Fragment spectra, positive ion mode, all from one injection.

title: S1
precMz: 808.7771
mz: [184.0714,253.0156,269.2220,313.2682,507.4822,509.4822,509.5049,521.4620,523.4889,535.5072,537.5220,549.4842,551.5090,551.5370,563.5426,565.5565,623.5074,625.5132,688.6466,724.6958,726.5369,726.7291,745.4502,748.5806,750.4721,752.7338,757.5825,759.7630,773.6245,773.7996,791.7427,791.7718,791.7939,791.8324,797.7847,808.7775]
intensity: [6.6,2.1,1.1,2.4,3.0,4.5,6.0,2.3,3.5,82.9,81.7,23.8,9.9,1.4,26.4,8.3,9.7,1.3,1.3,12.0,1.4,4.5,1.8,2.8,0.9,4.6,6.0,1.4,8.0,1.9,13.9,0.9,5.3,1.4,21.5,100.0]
ion: [null,null,null,null,null,null,null,null,null,"C35H67O3+","C35H69O3+",null,null,null,"C37H71O3+","C37H73O3+",null,null,null,"C49H90NO2+ loss of C2H12O3",null,"C46H96NO4+ loss of C5H6O",null,null,null,null,null,null,null,null,null,null,null,null,null,"C51H102NO5+ precursor"]
Call: C51H102NO5+; most likely C51H98O5 as [M+NH4]+. No structure assigned. A better scan would help confirm this. RT = 10.8 min

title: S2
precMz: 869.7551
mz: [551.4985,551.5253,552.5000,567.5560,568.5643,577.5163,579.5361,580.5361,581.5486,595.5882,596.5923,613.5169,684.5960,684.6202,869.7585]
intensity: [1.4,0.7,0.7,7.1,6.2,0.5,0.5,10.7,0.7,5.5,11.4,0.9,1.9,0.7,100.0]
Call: The ion is C54H102NaO6+. This ion alone may not settle the call. RT = 10.7 min

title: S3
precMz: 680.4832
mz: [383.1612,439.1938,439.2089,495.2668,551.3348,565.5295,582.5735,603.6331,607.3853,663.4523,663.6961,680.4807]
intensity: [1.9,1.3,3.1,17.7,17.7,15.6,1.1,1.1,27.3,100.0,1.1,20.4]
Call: Candidate ion formulas, none certain: C49H62NO+ 0.08. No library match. RT = 10.7 min

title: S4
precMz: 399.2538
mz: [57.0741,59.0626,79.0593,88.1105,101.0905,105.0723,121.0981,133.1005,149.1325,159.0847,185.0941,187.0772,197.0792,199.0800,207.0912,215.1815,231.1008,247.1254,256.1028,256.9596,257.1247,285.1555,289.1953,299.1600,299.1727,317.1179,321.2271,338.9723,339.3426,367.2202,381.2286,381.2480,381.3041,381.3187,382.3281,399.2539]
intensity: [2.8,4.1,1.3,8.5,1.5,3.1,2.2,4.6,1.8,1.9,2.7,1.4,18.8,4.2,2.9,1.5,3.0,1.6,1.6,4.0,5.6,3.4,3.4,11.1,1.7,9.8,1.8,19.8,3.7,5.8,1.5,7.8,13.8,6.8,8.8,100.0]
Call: Tentative composition C18H40O7P+. A better scan would help confirm this. RT = 9.5 min

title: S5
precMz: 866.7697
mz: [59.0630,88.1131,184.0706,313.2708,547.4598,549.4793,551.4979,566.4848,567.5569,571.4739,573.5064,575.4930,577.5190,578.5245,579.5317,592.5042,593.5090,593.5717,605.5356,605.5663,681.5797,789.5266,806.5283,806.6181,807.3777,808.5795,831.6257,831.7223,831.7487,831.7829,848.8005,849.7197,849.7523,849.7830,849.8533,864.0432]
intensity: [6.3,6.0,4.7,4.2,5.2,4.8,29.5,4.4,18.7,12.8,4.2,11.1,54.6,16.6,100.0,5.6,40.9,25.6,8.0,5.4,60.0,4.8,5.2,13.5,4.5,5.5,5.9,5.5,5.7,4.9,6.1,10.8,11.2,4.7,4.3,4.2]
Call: Tentative composition C53H102NO7+. What was isolated is the M+2 isotope of that ion. RT = 9.6 min

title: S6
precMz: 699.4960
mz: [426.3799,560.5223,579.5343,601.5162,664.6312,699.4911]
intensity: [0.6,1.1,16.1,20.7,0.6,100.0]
ion: [null,null,"C35H72NaO4+","C37H70NaO4+ loss of H3PO4",null,"C37H73NaO8P+ precursor"]
Call: C37H73NaO8P+; most likely C37H73O8P as [M+Na]+. No structure assigned. A better scan would help confirm this. RT = 9.8 min

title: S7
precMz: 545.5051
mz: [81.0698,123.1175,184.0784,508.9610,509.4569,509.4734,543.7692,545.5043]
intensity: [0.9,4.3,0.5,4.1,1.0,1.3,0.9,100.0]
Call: Small ions: 123.1175 C9H15+, 81.0698 C6H9+. Formula: undetermined. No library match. RT = 10.0 min

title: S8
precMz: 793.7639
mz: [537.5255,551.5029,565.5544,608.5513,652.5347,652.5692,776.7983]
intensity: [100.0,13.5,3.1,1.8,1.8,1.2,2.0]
ion: ["C35H69O3+","C35H67O4+",null,null,null,null,null]
Call: The ion is C51H101O5+. RT = 10.9 min

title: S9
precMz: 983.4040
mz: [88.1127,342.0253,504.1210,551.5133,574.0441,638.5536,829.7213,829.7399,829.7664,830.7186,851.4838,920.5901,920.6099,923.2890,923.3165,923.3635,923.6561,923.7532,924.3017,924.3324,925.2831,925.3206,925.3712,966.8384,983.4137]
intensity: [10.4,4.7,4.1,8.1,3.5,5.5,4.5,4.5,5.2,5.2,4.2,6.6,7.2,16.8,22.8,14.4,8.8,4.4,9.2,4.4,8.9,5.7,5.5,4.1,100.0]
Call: Neutral losses: C3H9N to 924.3324. Small ions: 88.1127 C5H14N+. Formula: undetermined. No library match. RT = 10.5 min

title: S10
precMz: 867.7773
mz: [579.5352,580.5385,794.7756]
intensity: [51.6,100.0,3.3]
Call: Tentative composition C55H104NaO5+. RT = 11.0 min

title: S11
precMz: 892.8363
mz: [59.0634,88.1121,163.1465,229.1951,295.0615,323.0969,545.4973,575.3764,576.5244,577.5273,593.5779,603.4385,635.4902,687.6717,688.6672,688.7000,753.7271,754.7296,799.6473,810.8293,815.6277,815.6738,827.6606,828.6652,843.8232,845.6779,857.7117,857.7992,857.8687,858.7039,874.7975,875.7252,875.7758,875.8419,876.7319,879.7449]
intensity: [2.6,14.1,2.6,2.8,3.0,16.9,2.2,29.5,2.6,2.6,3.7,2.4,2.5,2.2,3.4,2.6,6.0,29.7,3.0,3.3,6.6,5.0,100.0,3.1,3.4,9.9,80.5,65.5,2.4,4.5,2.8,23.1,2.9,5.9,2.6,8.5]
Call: Tentative composition C56H110NO6+. RT = 10.4 min

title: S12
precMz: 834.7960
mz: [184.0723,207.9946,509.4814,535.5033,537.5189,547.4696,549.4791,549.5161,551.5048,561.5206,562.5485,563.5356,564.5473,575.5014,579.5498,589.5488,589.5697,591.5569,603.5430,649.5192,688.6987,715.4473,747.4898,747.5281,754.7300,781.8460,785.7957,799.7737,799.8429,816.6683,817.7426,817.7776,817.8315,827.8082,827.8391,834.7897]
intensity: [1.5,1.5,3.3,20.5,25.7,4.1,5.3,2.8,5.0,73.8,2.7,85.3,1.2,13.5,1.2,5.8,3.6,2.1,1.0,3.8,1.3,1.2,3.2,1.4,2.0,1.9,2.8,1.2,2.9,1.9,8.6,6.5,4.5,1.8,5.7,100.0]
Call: Tentative composition C53H104NO5+. This ion alone may not settle the call. RT = 10.8 min

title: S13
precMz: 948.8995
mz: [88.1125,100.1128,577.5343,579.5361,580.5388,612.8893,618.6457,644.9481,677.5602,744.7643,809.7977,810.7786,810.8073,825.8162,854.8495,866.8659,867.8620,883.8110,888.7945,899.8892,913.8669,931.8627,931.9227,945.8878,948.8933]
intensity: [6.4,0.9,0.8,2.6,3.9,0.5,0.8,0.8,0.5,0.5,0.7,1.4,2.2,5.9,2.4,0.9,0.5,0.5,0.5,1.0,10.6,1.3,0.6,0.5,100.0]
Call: Small ions: 100.1128 C6H14N+, 88.1125 C5H14N+. Formula: undetermined. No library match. RT = 10.8 min

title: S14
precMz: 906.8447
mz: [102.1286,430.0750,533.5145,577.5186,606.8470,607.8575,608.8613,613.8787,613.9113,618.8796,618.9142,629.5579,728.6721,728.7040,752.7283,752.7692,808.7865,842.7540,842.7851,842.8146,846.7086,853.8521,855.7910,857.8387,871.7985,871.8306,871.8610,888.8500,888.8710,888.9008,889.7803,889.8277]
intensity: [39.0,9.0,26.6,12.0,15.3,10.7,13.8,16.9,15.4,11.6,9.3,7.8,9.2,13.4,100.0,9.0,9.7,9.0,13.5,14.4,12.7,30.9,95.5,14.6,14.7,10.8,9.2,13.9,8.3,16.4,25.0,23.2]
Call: Tentative composition C57H112NO6+. A better scan would help confirm this. RT = 10.4 min

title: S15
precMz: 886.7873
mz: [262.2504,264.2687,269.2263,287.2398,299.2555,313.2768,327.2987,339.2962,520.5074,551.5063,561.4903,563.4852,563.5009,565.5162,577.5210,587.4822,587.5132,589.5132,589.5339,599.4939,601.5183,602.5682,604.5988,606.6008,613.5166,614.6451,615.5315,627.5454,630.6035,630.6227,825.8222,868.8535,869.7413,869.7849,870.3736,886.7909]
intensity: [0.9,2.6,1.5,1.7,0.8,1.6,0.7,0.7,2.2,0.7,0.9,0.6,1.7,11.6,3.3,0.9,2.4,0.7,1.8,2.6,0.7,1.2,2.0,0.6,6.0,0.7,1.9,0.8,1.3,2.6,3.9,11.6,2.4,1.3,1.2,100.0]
ion: [null,"C18H34N+","C20H29+",null,null,"C22H35N+•",null,null,"C34H66NO2+",null,"C36H65O4+",null,"C36H67O4+","C36H69O4+","C37H69O4+",null,null,null,null,"C38H65NO4+•","C39H69O4+","C36H76NO5+","C40H78NO2+",null,"C40H69O4+",null,"C40H71O4+",null,"C38H80NO5+","C42H80NO2+",null,null,null,"C56H103NO5+•",null,"C56H104NO6+ precursor"]
Call: The ion is C56H104NO6+. RT = 10.4 min

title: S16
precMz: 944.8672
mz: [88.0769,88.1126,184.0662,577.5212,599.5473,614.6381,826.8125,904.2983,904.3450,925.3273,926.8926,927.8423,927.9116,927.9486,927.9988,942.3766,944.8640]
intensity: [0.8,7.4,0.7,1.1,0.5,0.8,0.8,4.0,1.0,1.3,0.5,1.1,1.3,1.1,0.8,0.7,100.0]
ion: [null,null,null,"C37H69O4+",null,null,"C59H104N+",null,null,null,null,"C60H111O6+ loss of NH3",null,null,null,null,"C60H114NO6+ precursor"]
Call: Tentative composition C60H114NO6+. RT = 10.4 min

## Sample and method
Sample origin: Mus musculus
Study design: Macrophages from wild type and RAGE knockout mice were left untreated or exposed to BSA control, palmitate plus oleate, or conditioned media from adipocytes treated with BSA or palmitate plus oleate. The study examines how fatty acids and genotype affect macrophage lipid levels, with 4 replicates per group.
Treatment: BSA (control)
Genotype: RAGE knockout
Method: QTOF positive mode
Material: macrophages
Dataset: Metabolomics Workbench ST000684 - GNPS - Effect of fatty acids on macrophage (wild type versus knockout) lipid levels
Tags: Metabolomics Workbench, ST000684, MS analysis
